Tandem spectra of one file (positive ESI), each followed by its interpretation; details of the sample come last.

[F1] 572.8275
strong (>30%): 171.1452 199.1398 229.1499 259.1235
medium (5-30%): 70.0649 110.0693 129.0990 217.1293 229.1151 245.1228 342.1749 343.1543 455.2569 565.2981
Fragments with one fitting formula: 70.0649 C4H8N+. Often a marker: 70.0649 (proline immonium); isomers are possible. No formula scored well. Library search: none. RT = 4.2 min

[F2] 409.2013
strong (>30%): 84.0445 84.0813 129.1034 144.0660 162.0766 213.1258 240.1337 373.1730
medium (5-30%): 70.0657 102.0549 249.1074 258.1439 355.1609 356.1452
Fragments with one fitting formula: 162.0766 C6H12NO4+, 144.0660 C6H10NO3+, 102.0549 C4H8NO2+, 84.0813 C5H10N+, 84.0445 C4H6NO+, 70.0657 C4H8N+. Often a marker: 84.0813 (lysine or pipecolate immonium), 84.0445 (glutamate or glutamine fragment), 70.0657 (proline immonium); isomers are possible. No formula scored well. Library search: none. RT = 2.3 min

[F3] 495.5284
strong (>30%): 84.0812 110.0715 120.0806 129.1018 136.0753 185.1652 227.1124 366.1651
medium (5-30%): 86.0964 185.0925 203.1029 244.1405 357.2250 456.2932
Fragments with one fitting formula: 110.0715 C5H8N3+, 86.0964 C5H12N+, 84.0812 C5H10N+. Often a marker: 110.0715 (histidine immonium), 86.0964 (leucine or isoleucine immonium), 84.0812 (lysine or pipecolate immonium); isomers are possible. No formula scored well. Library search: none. RT = 2.9 min

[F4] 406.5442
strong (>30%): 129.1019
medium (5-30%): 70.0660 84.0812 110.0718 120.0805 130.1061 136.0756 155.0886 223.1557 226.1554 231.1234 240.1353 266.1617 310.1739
Fragments with one fitting formula: 136.0756 C8H10NO+, 84.0812 C5H10N+. Often a marker: 84.0812 (lysine or pipecolate immonium); isomers are possible. No formula scored well. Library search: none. RT = 2.9 min

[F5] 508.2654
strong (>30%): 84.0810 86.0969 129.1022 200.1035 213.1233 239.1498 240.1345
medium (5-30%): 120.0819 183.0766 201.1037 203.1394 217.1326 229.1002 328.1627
Fragments with one fitting formula: 86.0969 C5H12N+, 84.0810 C5H10N+. Often a marker: 86.0969 (leucine or isoleucine immonium), 84.0810 (lysine or pipecolate immonium); isomers are possible. No formula scored well. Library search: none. RT = 2.9 min

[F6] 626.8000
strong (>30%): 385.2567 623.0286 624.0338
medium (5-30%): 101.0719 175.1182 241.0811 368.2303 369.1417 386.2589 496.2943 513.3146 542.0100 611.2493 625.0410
No formula scored well. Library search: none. RT = 2.5 min

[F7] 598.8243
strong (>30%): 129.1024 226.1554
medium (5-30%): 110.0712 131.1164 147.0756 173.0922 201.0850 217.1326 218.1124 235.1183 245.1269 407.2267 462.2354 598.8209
Fragments with one fitting formula: 173.0922 C7H13N2O3+, 110.0712 C5H8N3+. Often a marker: 110.0712 (histidine immonium); isomers are possible. No formula scored well. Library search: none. RT = 3.0 min

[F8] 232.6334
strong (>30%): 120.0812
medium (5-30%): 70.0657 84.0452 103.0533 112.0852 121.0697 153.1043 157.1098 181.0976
No formula scored well. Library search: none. RT = 2.0 min

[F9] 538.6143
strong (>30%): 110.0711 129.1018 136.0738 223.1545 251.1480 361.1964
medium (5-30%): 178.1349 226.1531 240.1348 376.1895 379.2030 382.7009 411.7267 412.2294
Fragments with one fitting formula: 110.0711 C5H8N3+. Often a marker: 110.0711 (histidine immonium); isomers are possible. No formula scored well. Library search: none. RT = 3.0 min

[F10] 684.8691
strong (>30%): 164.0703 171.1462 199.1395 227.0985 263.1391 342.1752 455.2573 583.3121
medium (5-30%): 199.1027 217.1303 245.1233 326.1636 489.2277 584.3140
No formula scored well. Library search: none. RT = 4.6 min

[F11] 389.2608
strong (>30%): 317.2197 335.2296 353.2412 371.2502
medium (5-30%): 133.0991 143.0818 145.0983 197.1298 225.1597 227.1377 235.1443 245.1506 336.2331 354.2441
Neutral losses: H2O to 371.2502, 3 H2O to 335.2296. Fragments with one fitting formula: 143.0818 C6H11N2O2+. No formula scored well. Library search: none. RT = 4.9 min

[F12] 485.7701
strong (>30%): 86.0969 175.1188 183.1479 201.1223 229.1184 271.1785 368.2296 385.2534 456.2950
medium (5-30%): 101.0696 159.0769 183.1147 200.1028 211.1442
Fragments with one fitting formula: 159.0769 C6H11N2O3+, 86.0969 C5H12N+. Often a marker: 86.0969 (leucine or isoleucine immonium); isomers are possible. No formula scored well. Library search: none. RT = 2.7 min

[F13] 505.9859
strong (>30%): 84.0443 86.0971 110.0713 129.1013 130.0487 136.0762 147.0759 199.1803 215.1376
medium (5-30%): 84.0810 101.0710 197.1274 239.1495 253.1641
Fragments with one fitting formula: 136.0762 C8H10NO+, 110.0713 C5H8N3+, 101.0710 C4H9N2O+, 84.0810 C5H10N+, 84.0443 C4H6NO+. Often a marker: 136.0762 (tyrosine immonium), 110.0713 (histidine immonium), 84.0810 (lysine or pipecolate immonium); isomers are possible. No formula scored well. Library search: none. RT = 3.1 min

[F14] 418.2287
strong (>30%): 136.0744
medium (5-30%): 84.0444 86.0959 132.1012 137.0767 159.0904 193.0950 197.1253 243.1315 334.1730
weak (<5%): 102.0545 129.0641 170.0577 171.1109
Fragments with one fitting formula: 86.0959 C5H12N+, 84.0444 C4H6NO+. No formula scored well. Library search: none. RT = 3.8 min

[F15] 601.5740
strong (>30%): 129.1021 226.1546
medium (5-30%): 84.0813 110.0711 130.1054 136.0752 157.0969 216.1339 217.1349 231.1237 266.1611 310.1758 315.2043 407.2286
Fragments with one fitting formula: 157.0969 C7H13N2O2+, 110.0711 C5H8N3+, 84.0813 C5H10N+. No formula scored well. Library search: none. RT = 3.1 min

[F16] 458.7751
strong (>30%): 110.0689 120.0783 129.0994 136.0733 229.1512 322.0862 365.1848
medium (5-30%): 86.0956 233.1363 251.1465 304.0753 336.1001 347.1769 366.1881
No formula scored well. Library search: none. RT = 4.2 min

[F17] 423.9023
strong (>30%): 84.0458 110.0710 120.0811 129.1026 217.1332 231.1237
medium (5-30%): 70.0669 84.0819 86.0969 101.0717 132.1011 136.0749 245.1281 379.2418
Fragments with one fitting formula: 110.0710 C5H8N3+, 86.0969 C5H12N+. Often a marker: 110.0710 (histidine immonium), 86.0969 (leucine or isoleucine immonium); isomers are possible. No formula scored well. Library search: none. RT = 3.1 min

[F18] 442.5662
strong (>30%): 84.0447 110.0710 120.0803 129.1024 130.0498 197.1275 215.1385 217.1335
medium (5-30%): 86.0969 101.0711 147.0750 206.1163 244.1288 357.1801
Fragments with one fitting formula: 130.0498 C5H8NO3+, 110.0710 C5H8N3+, 101.0711 C4H9N2O+, 86.0969 C5H12N+, 84.0447 C4H6NO+. Often a marker: 110.0710 (histidine immonium), 86.0969 (leucine or isoleucine immonium), 84.0447 (glutamate or glutamine fragment); isomers are possible. No formula scored well. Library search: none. RT = 3.1 min

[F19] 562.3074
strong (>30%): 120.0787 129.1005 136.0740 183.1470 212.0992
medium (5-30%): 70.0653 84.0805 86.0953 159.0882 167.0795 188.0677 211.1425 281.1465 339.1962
Fragments with one fitting formula: 84.0805 C5H10N+, 70.0653 C4H8N+. Often a marker: 70.0653 (proline immonium); isomers are possible. No formula scored well. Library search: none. RT = 3.9 min

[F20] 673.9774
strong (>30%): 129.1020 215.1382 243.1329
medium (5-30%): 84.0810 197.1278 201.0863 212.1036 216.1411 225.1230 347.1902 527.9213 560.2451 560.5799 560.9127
Fragments with one fitting formula: 84.0810 C5H10N+. No formula scored well. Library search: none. RT = 3.1 min

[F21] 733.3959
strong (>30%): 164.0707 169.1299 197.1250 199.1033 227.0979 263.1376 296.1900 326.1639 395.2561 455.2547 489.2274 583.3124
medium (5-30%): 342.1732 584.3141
No formula scored well. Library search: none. RT = 4.7 min

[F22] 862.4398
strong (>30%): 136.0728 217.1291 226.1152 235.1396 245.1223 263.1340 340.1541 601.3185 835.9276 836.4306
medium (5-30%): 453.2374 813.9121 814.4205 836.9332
No formula scored well. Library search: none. RT = 4.6 min

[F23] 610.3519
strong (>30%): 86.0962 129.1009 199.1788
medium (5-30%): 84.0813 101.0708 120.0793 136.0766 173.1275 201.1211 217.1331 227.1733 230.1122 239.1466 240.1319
Fragments with one fitting formula: 101.0708 C4H9N2O+, 86.0962 C5H12N+, 84.0813 C5H10N+. Often a marker: 86.0962 (leucine or isoleucine immonium), 84.0813 (lysine or pipecolate immonium); isomers are possible. No formula scored well. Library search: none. RT = 3.7 min

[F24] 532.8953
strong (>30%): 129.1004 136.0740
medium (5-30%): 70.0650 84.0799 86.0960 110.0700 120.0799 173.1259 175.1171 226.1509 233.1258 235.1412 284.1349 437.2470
Fragments with one fitting formula: 86.0960 C5H12N+, 70.0650 C4H8N+. Often a marker: 86.0960 (leucine or isoleucine immonium); isomers are possible. No formula scored well. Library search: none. RT = 3.8 min

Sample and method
Sample origin: Mus musculus
Instrument: impact
Method: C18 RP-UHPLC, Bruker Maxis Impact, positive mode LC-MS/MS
